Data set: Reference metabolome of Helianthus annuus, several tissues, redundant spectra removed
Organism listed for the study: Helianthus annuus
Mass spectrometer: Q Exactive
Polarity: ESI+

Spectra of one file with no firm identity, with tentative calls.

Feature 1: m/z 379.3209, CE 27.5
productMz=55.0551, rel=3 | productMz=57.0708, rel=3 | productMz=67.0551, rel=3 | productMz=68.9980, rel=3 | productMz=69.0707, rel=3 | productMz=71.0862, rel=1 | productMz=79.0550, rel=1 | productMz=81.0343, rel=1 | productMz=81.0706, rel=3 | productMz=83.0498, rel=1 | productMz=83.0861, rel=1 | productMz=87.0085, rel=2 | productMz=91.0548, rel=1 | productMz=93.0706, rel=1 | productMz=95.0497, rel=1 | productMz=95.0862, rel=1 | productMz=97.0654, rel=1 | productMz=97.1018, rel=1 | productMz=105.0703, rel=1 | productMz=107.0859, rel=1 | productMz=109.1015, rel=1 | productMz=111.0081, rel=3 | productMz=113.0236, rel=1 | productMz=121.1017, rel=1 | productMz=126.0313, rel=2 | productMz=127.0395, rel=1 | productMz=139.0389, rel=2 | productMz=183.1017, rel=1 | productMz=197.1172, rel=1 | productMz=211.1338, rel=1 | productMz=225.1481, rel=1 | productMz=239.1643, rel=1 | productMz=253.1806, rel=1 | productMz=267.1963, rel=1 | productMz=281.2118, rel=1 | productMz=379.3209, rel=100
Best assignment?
[M+H]+ of C24H42O3; a weak lead is 4-hydroxy-6-nonadecylpyran-2-one, CCCCCCCCCCCCCCCCCCCc1cc(O)cc(=O)o1 or something close to it. Likely class: Pyrans. Confidence 0.65.
Chance of each structure for C24H42O3 [M+H]+: 4-hydroxy-6-nonadecylpyran-2-one, CCCCCCCCCCCCCCCCCCCc1cc(O)cc(=O)o1 0.65; none of these 0.35
Peak formulas, by exact mass: 379.3209: C24H43O3+ (precursor); 281.2118: C17H29O3+ (C7H14 lost); 267.1963: C16H27O3+; 253.1806: C15H25O3+; 239.1643: C14H23O3+; 211.1338: C12H19O3+; 197.1172: C11H17O3+; 183.1017: C10H15O3+; 139.0389: C7H7O3+; 127.0395: C6H7O3+; 126.0313: C6H6O3+•; 121.1017: C9H13+; 113.0236: C5H5O3+; 111.0081: C5H3O3+; 109.1015: C8H13+; 107.0859: C8H11+; 105.0703: C8H9+; 97.1018: C7H13+; 97.0654: C6H9O+; 95.0862: C7H11+; 95.0497: C6H7O+; 93.0706: C7H9+; 91.0548: C7H7+; 87.0085: C3H3O3+; 83.0861: C6H11+; 83.0498: C5H7O+; 81.0706: C6H9+; 81.0343: C5H5O+; 79.0550: C6H7+; 71.0862: C5H11+; 69.0707: C5H9+; 68.9980: C3HO2+; 67.0551: C5H7+; 57.0708: C4H9+; 55.0551: C4H7+

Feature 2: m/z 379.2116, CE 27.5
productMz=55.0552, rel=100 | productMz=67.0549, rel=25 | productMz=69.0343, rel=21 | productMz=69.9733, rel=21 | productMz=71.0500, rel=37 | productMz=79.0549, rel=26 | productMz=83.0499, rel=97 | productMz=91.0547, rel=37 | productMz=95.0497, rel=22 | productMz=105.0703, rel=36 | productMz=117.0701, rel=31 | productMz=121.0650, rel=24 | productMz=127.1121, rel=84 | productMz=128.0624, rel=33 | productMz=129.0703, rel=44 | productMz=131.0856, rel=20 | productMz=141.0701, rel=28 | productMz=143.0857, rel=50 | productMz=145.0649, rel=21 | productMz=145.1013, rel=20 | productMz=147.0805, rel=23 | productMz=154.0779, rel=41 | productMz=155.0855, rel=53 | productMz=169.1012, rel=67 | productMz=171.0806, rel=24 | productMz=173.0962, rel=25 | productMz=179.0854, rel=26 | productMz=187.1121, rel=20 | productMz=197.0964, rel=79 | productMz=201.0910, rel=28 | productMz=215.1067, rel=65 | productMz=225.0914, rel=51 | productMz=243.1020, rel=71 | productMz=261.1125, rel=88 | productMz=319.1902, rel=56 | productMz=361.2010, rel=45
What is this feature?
Ion C21H31O6+, likely [M+H]+ of C21H30O6; structure open. Confidence 0.82.
Peak formulas, by exact mass: 361.2010: C21H29O5+ (H2O lost); 261.1125: C15H17O4+; 215.1067: C14H15O2+; 201.0910: C13H13O2+; 197.0964: C14H13O+; 187.1121: C13H15O+; 179.0854: C14H11+; 173.0962: C12H13O+; 171.0806: C12H11O+; 169.1012: C13H13+; 155.0855: C12H11+; 154.0779: C12H10+•; 147.0805: C10H11O+; 145.1013: C11H13+; 145.0649: C10H9O+; 143.0857: C11H11+; 141.0701: C11H9+; 131.0856: C10H11+; 129.0703: C10H9+; 128.0624: C10H8+•; 127.1121: C8H15O+; 121.0650: C8H9O+; 117.0701: C9H9+; 105.0703: C8H9+; 95.0497: C6H7O+; 91.0547: C7H7+; 83.0499: C5H7O+; 79.0549: C6H7+; 71.0500: C4H7O+; 69.0343: C4H5O+; 67.0549: C5H7+; 55.0552: C4H7+

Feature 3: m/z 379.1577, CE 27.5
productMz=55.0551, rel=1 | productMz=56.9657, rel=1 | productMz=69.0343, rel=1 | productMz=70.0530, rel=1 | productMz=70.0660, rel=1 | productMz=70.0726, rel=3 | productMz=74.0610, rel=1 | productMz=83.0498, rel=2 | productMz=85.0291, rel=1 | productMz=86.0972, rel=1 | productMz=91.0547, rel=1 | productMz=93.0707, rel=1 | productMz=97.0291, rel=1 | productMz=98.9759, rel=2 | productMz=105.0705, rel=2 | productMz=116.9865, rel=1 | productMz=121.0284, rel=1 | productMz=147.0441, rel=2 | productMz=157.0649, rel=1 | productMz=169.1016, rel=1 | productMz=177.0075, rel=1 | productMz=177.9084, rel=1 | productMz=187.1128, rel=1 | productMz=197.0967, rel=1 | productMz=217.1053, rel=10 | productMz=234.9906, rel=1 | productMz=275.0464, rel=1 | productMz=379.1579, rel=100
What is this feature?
Precursor loses C6H10O5 to 217.1053. By mass alone: 169.1016 C13H13+, 157.0649 C11H9O+, 121.0284 C7H5O2+, 105.0705 C8H9+, 97.0291 C5H5O2+, 91.0547 C7H7+, 86.0972 C5H12N+, 85.0291 C4H5O2+, 83.0498 C5H7O+.

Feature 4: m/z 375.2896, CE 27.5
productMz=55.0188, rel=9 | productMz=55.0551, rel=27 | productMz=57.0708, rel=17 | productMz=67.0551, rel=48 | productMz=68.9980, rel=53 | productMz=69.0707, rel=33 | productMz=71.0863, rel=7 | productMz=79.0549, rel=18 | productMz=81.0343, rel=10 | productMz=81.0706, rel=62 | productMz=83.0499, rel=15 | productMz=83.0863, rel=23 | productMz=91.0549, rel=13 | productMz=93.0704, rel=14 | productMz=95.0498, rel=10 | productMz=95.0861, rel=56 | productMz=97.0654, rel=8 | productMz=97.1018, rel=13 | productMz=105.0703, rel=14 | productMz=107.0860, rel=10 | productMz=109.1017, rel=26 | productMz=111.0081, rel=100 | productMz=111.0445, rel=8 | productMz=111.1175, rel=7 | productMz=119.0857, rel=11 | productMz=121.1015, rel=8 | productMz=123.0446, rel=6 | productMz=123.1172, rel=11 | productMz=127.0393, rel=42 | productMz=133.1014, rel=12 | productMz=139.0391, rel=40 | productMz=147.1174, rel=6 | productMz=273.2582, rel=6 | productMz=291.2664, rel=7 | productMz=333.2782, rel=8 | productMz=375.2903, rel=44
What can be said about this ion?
Ion C24H39O3+, likely [M+H]+ of C24H38O3; structure open. Confidence 0.82.
Chance of each structure for C24H38O3 [M+H]+: CCCCCC=CCC=CCCCCCCCCCc1cc(O)cc(=O)o1 (in silico) 0.16; none of these 0.84
Peak formulas, by exact mass: 375.2903: C24H39O3+ (precursor); 273.2582: C20H33+; 147.1174: C11H15+; 139.0391: C7H7O3+; 133.1014: C10H13+; 127.0393: C6H7O3+; 123.1172: C9H15+; 123.0446: C7H7O2+; 121.1015: C9H13+; 119.0857: C9H11+; 111.1175: C8H15+; 111.0445: C6H7O2+; 111.0081: C5H3O3+; 109.1017: C8H13+; 107.0860: C8H11+; 105.0703: C8H9+; 97.1018: C7H13+; 97.0654: C6H9O+; 95.0861: C7H11+; 95.0498: C6H7O+; 93.0704: C7H9+; 91.0549: C7H7+; 83.0863: C6H11+; 83.0499: C5H7O+; 81.0706: C6H9+; 81.0343: C5H5O+; 79.0549: C6H7+; 71.0863: C5H11+; 69.0707: C5H9+; 68.9980: C3HO2+; 67.0551: C5H7+; 57.0708: C4H9+; 55.0551: C4H7+; 55.0188: C3H3O+

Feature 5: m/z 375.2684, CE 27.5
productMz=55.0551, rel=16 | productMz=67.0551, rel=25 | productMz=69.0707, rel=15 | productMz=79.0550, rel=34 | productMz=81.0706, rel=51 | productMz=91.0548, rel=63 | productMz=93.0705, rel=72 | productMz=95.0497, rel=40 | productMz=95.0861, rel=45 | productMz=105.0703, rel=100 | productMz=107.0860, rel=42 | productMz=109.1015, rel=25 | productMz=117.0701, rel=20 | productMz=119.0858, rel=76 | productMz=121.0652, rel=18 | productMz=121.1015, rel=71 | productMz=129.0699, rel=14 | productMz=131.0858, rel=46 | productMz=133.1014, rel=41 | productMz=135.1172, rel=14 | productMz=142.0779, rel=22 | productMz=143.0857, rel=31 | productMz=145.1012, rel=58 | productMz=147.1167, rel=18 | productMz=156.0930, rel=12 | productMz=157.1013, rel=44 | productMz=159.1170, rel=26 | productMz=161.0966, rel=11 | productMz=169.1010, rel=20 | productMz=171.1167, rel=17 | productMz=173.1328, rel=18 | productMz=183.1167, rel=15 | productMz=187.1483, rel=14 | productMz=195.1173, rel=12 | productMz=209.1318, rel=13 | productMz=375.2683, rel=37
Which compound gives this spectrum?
Best ion formula, uncertain: C27H35O+. Confidence 0.74.
Chance of each structure: 3-hydroxy-10'-apo-alpha-carotenal, CC(C=CC=O)=CC=CC=C(C)C=CC=C(C)C=CC1C(C)=CC(O)CC1(C)C as [M+H-H2O]+ 0.13; CC(C=CC=O)=CC=CC=C(C)C=CC=C(C)C=CC1C(C)=CC=CC1(C)C as [M+H]+ (in silico) 0.09; none of these 0.78
Peak formulas, by exact mass: 375.2683: C27H35O+ (precursor); 195.1173: C15H15+; 187.1483: C14H19+; 183.1167: C14H15+; 173.1328: C13H17+; 171.1167: C13H15+; 169.1010: C13H13+; 161.0966: C11H13O+; 159.1170: C12H15+; 157.1013: C12H13+; 156.0930: C12H12+•; 147.1167: C11H15+; 145.1012: C11H13+; 143.0857: C11H11+; 142.0779: C11H10+•; 135.1172: C10H15+; 133.1014: C10H13+; 131.0858: C10H11+; 129.0699: C10H9+; 121.1015: C9H13+; 121.0652: C8H9O+; 119.0858: C9H11+; 117.0701: C9H9+; 109.1015: C8H13+; 107.0860: C8H11+; 105.0703: C8H9+; 95.0861: C7H11+; 95.0497: C6H7O+; 93.0705: C7H9+; 91.0548: C7H7+; 81.0706: C6H9+; 79.0550: C6H7+; 69.0707: C5H9+; 67.0551: C5H7+; 55.0551: C4H7+

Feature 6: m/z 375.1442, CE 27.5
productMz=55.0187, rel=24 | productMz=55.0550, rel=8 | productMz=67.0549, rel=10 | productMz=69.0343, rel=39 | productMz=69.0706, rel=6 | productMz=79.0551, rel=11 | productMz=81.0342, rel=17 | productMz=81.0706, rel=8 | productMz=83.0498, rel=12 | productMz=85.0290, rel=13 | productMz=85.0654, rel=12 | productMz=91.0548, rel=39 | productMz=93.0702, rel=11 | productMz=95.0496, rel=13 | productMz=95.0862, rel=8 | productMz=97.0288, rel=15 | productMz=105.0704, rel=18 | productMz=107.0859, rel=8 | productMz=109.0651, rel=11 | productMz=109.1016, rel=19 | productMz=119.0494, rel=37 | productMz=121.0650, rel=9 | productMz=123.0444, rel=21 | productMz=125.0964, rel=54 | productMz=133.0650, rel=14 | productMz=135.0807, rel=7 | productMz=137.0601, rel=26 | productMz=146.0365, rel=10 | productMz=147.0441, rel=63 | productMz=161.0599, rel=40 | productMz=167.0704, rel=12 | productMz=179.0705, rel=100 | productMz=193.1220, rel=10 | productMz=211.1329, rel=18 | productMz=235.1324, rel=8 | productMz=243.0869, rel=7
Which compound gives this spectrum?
Best ion formula, uncertain: C20H23O7+. Confidence 0.89.
Peak formulas, by exact mass: 243.0869: C11H15O6+; 211.1329: C12H19O3+; 193.1220: C12H17O2+; 179.0705: C10H11O3+; 167.0704: C9H11O3+; 161.0599: C10H9O2+; 147.0441: C9H7O2+; 137.0601: C8H9O2+; 135.0807: C9H11O+; 133.0650: C9H9O+; 125.0964: C8H13O+; 123.0444: C7H7O2+; 121.0650: C8H9O+; 119.0494: C8H7O+; 109.1016: C8H13+; 109.0651: C7H9O+; 107.0859: C8H11+; 105.0704: C8H9+; 97.0288: C5H5O2+; 95.0862: C7H11+; 95.0496: C6H7O+; 93.0702: C7H9+; 91.0548: C7H7+; 85.0654: C5H9O+; 85.0290: C4H5O2+; 83.0498: C5H7O+; 81.0706: C6H9+; 81.0342: C5H5O+; 79.0551: C6H7+; 69.0706: C5H9+; 69.0343: C4H5O+; 67.0549: C5H7+; 55.0550: C4H7+; 55.0187: C3H3O+

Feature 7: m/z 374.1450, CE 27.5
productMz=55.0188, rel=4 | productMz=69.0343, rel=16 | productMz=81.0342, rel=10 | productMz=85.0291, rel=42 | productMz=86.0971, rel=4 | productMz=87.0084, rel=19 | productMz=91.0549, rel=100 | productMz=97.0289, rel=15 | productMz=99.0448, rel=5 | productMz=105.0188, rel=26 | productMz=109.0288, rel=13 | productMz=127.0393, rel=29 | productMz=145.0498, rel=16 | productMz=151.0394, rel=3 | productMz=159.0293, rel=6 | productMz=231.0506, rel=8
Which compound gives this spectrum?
[M+NH4]+ of C16H20O9; a weak lead is O=C(O)CC(=O)OCC1OC(OCc2ccccc2)C(O)C(O)C1O or something close to it. Likely class: Organooxygen compounds. Confidence 0.55.
Chance of each structure for C16H20O9 [M+NH4]+: O=C(O)CC(=O)OCC1OC(OCc2ccccc2)C(O)C(O)C1O 0.55; none of these 0.45
Peak formulas, by exact mass: 231.0506: C9H11O7+; 159.0293: C6H7O5+; 145.0498: C6H9O4+; 127.0393: C6H7O3+; 109.0288: C6H5O2+; 105.0188: C3H5O4+; 99.0448: C5H7O2+; 97.0289: C5H5O2+; 91.0549: C7H7+; 87.0084: C3H3O3+; 85.0291: C4H5O2+; 81.0342: C5H5O+; 69.0343: C4H5O+

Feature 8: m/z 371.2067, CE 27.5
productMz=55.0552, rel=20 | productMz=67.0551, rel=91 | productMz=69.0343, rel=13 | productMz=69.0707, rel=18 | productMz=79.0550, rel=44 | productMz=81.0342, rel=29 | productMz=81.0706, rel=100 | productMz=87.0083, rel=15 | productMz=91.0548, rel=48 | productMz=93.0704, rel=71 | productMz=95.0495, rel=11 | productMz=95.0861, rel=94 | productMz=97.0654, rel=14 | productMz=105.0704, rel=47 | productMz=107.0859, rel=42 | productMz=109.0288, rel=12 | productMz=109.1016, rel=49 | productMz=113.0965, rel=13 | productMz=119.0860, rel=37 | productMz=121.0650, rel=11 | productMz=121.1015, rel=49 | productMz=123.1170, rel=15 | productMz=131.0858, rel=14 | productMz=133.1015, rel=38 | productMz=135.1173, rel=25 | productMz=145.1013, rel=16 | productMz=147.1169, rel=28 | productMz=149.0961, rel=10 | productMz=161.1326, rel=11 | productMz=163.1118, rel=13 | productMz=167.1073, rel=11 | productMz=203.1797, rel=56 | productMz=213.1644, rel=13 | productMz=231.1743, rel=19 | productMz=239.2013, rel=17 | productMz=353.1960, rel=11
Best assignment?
Ion C19H31O7+, likely [M+H]+ of C19H30O7; structure open. Confidence 0.85.
Peak formulas, by exact mass: 353.1960: C19H29O6+ (H2O lost); 239.2013: C15H27O2+; 231.1743: C16H23O+; 213.1644: C16H21+; 203.1797: C15H23+; 167.1073: C10H15O2+; 163.1118: C11H15O+; 161.1326: C12H17+; 149.0961: C10H13O+; 147.1169: C11H15+; 145.1013: C11H13+; 135.1173: C10H15+; 133.1015: C10H13+; 131.0858: C10H11+; 123.1170: C9H15+; 121.1015: C9H13+; 121.0650: C8H9O+; 119.0860: C9H11+; 113.0965: C7H13O+; 109.1016: C8H13+; 109.0288: C6H5O2+; 107.0859: C8H11+; 105.0704: C8H9+; 97.0654: C6H9O+; 95.0861: C7H11+; 95.0495: C6H7O+; 93.0704: C7H9+; 91.0548: C7H7+; 87.0083: C3H3O3+; 81.0706: C6H9+; 81.0342: C5H5O+; 79.0550: C6H7+; 69.0707: C5H9+; 69.0343: C4H5O+; 67.0551: C5H7+; 55.0552: C4H7+

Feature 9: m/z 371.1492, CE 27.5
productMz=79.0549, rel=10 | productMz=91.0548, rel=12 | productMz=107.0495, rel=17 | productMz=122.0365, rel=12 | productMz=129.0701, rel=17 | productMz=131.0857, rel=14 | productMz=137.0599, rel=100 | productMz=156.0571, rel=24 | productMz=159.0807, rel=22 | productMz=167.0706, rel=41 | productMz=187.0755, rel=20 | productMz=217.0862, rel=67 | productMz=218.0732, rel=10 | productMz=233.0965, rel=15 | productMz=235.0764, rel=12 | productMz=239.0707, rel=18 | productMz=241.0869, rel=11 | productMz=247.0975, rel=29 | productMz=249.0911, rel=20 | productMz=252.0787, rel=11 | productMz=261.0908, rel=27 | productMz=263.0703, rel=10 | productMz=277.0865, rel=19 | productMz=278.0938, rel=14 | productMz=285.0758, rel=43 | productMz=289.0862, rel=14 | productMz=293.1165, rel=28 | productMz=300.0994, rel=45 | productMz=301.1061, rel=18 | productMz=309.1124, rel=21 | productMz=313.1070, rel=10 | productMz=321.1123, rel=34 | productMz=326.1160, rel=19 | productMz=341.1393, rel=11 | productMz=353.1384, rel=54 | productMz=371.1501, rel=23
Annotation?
[M+H-H2O]+ of C21H24O7; best candidate, uncertain: Medioresil, COc1cc(C2OCC3C(c4cc(OC)c(O)c(OC)c4)OCC23)ccc1O. Confidence 0.53.
Chance of each structure for C21H24O7 [M+H-H2O]+: Medioresil, COc1cc(C2OCC3C(c4cc(OC)c(O)c(OC)c4)OCC23)ccc1O 0.53; none of these 0.47
Peak formulas, by exact mass: 371.1501: C21H23O6+ (precursor); 353.1384: C21H21O5+ (H2O lost); 341.1393: C20H21O5+ (CH2O lost); 326.1160: C19H18O5+•; 321.1123: C20H17O4+ (CH6O2 lost); 313.1070: C18H17O5+ (C3H6O lost); 309.1124: C19H17O4+ (C2H6O2 lost); 300.0994: C17H16O5+•; 289.0862: C19H13O3+ (C2H10O3 lost); 285.0758: C16H13O5+ (C5H10O lost); 278.0938: C18H14O3+•; 277.0865: C18H13O3+ (C3H10O3 lost); 261.0908: C18H13O2+; 252.0787: C16H12O3+•; 249.0911: C17H13O2+; 247.0975: C14H15O4+; 241.0869: C15H13O3+; 239.0707: C15H11O3+; 235.0764: C16H11O2+; 233.0965: C17H13O+; 218.0732: C16H10O+•; 217.0862: C13H13O3+; 187.0755: C12H11O2+; 167.0706: C9H11O3+; 159.0807: C11H11O+; 156.0571: C11H8O+•; 137.0599: C8H9O2+; 131.0857: C10H11+; 129.0701: C10H9+; 122.0365: C7H6O2+•; 107.0495: C7H7O+; 91.0548: C7H7+; 79.0549: C6H7+

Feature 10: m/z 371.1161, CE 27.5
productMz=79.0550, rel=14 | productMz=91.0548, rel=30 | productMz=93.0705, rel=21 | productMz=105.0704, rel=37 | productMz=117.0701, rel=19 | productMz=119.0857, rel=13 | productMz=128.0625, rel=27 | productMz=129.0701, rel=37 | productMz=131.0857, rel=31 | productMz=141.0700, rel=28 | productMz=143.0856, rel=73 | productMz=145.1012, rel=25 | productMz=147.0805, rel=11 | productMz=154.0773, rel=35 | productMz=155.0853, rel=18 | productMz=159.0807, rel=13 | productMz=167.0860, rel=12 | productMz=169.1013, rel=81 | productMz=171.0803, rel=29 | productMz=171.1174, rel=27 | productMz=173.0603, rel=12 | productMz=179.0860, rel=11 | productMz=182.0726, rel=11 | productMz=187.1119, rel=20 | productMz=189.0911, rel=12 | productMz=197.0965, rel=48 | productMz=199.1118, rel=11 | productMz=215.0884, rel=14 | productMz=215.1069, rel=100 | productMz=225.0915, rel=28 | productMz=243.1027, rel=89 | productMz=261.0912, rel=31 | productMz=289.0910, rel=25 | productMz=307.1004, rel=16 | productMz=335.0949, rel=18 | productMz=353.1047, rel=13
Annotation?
Candidate ion formulas, none certain: C19H20N2O4P+ (87% of fragment height); C17H23O7S+ (86% of fragment height); C20H20ClN2O3+ (87% of fragment height). If right, neutral C19H19N2O4P, [M+H]+. Assuming C19H20N2O4P+: fragment formulas: 199.1118 C14H15O+, 197.0965 C14H13O+, 187.1119 C13H15O+, 179.0860 C14H11+, 171.1174 C13H15+, 171.0803 C12H11O+, 169.1013 C13H13+, 167.0860 C13H11+, 159.0807 C11H11O+, 155.0853 C12H11+, 147.0805 C10H11O+, 145.1012 C11H13+, 143.0856 C11H11+, 141.0700 C11H9+, 131.0857 C10H11+, 129.0701 C10H9+, 119.0857 C9H11+, 117.0701 C9H9+, 105.0704 C8H9+, 93.0705 C7H9+, 91.0548 C7H7+, 79.0550 C6H7+. Precursor loses 2 H2O to 335.0949, CH2O2 + H2O to 307.1004.

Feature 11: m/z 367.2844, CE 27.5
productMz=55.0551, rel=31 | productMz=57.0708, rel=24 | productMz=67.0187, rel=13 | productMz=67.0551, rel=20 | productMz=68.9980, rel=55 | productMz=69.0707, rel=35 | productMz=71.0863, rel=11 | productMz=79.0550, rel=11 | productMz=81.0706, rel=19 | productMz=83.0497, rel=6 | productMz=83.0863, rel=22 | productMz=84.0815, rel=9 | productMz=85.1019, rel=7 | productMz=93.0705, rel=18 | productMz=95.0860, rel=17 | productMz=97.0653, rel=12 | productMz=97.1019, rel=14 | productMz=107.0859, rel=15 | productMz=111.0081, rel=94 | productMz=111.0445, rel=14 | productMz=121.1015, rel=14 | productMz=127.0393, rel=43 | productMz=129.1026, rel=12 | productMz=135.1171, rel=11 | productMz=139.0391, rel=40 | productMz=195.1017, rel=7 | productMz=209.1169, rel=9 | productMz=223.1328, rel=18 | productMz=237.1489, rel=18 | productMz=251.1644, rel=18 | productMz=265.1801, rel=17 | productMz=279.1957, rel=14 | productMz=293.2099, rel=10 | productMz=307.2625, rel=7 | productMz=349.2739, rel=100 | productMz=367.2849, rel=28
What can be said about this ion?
Precursor loses H2O to 349.2739. By mass alone: 139.0391 C7H7O3+, 135.1171 C10H15+, 129.1026 C6H13N2O+, 127.0393 C6H7O3+, 121.1015 C9H13+, 111.0445 C6H7O2+, 111.0081 C5H3O3+, 107.0859 C8H11+, 97.1019 C7H13+, 97.0653 C6H9O+, 95.0860 C7H11+, 93.0705 C7H9+, 85.1019 C6H13+, 84.0815 C5H10N+, 83.0497 C5H7O+.

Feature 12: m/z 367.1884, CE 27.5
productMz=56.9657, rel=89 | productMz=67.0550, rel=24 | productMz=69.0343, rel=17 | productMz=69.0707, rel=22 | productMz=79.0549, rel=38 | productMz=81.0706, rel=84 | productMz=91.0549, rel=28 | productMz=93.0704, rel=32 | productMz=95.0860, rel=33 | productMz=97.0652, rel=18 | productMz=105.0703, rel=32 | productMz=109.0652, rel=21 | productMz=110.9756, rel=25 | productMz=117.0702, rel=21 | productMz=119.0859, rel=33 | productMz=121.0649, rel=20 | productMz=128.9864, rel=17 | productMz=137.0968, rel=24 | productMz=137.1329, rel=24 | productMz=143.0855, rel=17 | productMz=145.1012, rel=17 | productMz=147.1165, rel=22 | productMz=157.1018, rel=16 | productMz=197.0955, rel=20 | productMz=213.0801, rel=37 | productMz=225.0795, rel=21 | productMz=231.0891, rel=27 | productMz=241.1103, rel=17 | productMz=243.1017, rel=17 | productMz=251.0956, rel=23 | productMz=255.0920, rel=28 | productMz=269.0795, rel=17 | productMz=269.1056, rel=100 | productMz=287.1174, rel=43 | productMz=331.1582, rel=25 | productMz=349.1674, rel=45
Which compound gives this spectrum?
By mass alone: 157.1018 C12H13+, 145.1012 C11H13+, 143.0855 C11H11+, 137.1329 C10H17+, 137.0968 C9H13O+, 121.0649 C8H9O+, 119.0859 C9H11+, 117.0702 C9H9+, 109.0652 C7H9O+, 105.0703 C8H9+, 97.0652 C6H9O+, 95.0860 C7H11+, 93.0704 C7H9+, 91.0549 C7H7+, 81.0706 C6H9+, 79.0549 C6H7+. Commonly read as 91.0549 (benzyl or tropylium), though other structures fit.

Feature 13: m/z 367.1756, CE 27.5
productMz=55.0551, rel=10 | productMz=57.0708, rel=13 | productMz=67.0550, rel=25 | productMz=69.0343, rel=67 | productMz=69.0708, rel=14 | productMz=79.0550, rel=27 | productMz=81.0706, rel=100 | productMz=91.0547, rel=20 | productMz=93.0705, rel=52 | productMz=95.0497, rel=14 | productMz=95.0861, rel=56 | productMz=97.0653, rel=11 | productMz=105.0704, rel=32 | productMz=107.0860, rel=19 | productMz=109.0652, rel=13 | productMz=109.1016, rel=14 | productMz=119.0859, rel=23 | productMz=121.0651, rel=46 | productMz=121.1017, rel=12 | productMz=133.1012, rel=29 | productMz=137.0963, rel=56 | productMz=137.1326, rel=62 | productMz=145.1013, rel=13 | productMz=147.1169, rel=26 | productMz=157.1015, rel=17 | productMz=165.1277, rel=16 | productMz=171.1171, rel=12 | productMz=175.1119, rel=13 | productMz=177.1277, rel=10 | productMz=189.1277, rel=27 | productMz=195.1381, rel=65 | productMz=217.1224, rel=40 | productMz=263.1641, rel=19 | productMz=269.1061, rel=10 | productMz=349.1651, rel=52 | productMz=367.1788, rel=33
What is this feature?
Ion C19H27O7+, likely [M+H]+ of C19H26O7; structure open. Confidence 0.79.
Peak formulas, by exact mass: 367.1788: C19H27O7+ (precursor); 349.1651: C19H25O6+ (H2O lost); 263.1641: C16H23O3+; 217.1224: C14H17O2+; 195.1381: C12H19O2+; 189.1277: C13H17O+; 177.1277: C12H17O+; 175.1119: C12H15O+; 171.1171: C13H15+; 165.1277: C11H17O+; 157.1015: C12H13+; 147.1169: C11H15+; 145.1013: C11H13+; 137.1326: C10H17+; 137.0963: C9H13O+; 133.1012: C10H13+; 121.1017: C9H13+; 121.0651: C8H9O+; 119.0859: C9H11+; 109.1016: C8H13+; 109.0652: C7H9O+; 107.0860: C8H11+; 105.0704: C8H9+; 97.0653: C6H9O+; 95.0861: C7H11+; 95.0497: C6H7O+; 93.0705: C7H9+; 91.0547: C7H7+; 81.0706: C6H9+; 79.0550: C6H7+; 69.0708: C5H9+; 69.0343: C4H5O+; 67.0550: C5H7+; 57.0708: C4H9+; 55.0551: C4H7+

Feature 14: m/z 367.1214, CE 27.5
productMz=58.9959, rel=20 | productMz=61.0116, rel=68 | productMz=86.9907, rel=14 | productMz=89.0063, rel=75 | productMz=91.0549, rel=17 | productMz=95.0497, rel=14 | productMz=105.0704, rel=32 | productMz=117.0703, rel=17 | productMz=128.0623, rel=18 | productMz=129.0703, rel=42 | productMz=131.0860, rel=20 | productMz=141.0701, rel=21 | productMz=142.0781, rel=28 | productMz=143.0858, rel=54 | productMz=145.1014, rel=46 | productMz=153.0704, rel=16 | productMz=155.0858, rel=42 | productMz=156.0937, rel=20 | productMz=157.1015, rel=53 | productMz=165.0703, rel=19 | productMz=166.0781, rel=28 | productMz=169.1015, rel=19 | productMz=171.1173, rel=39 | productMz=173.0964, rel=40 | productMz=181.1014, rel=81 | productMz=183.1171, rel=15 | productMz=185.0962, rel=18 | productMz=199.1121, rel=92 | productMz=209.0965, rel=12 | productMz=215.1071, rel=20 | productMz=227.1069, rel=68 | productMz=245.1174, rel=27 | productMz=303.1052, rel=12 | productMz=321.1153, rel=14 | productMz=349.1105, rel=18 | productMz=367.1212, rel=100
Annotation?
Best ion formula, uncertain: C18H23O6S+. Confidence 0.57.
Peak formulas, by exact mass: 367.1212: C18H23O6S+ (precursor); 349.1105: C18H21O5S+ (H2O lost); 303.1052: C17H19O3S+ (CH2O2 + H2O lost); 245.1174: C15H17O3+; 227.1069: C15H15O2+; 215.1071: C14H15O2+; 209.0965: C15H13O+; 199.1121: C14H15O+; 185.0962: C13H13O+; 183.1171: C14H15+; 181.1014: C14H13+; 173.0964: C12H13O+; 171.1173: C13H15+; 169.1015: C13H13+; 166.0781: C13H10+•; 165.0703: C13H9+; 157.1015: C12H13+; 156.0937: C12H12+•; 155.0858: C12H11+; 153.0704: C12H9+; 145.1014: C11H13+; 143.0858: C11H11+; 142.0781: C11H10+•; 141.0701: C11H9+; 131.0860: C10H11+; 129.0703: C10H9+; 128.0623: C10H8+•; 117.0703: C9H9+; 105.0704: C8H9+; 95.0497: C6H7O+; 91.0549: C7H7+; 89.0063: C3H5OS+; 86.9907: C3H3OS+; 61.0116: C2H5S+; 58.9959: C2H3S+

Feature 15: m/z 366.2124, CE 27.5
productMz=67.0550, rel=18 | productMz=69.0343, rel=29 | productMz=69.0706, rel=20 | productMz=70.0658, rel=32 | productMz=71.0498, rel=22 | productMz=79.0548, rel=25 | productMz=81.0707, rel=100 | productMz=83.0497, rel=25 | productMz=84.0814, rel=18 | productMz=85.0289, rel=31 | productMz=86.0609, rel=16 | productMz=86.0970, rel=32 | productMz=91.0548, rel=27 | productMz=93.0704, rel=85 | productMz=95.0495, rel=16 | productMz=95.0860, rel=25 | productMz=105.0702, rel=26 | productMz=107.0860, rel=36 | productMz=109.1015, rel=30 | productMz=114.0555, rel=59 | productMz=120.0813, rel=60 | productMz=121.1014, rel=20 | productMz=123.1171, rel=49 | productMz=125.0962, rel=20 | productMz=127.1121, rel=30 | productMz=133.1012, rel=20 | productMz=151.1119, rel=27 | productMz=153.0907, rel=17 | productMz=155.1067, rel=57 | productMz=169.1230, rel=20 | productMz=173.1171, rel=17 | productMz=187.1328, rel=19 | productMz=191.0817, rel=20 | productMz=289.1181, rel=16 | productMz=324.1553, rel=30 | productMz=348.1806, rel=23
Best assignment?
Best ion formula, uncertain: C16H32NO8+. Confidence 0.88.
Peak formulas, by exact mass: 187.1328: C10H19O3+; 173.1171: C9H17O3+; 169.1230: C10H17O2+; 155.1067: C9H15O2+; 153.0907: C9H13O2+; 151.1119: C10H15O+; 133.1012: C10H13+; 127.1121: C8H15O+; 125.0962: C8H13O+; 123.1171: C9H15+; 121.1014: C9H13+; 109.1015: C8H13+; 107.0860: C8H11+; 105.0702: C8H9+; 95.0860: C7H11+; 95.0495: C6H7O+; 93.0704: C7H9+; 91.0548: C7H7+; 85.0289: C4H5O2+; 83.0497: C5H7O+; 81.0707: C6H9+; 79.0548: C6H7+; 71.0498: C4H7O+; 69.0706: C5H9+; 69.0343: C4H5O+; 67.0550: C5H7+

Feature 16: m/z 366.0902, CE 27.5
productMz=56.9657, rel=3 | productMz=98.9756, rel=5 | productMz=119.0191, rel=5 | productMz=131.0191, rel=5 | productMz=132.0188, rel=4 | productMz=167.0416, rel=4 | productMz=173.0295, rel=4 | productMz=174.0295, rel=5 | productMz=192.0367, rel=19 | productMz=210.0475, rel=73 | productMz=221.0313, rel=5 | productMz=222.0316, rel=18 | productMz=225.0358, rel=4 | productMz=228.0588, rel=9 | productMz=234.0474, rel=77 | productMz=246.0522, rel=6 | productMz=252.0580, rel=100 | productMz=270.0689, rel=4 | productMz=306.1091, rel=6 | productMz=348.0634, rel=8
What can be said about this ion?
Precursor loses C5H8O4 to 234.0474.
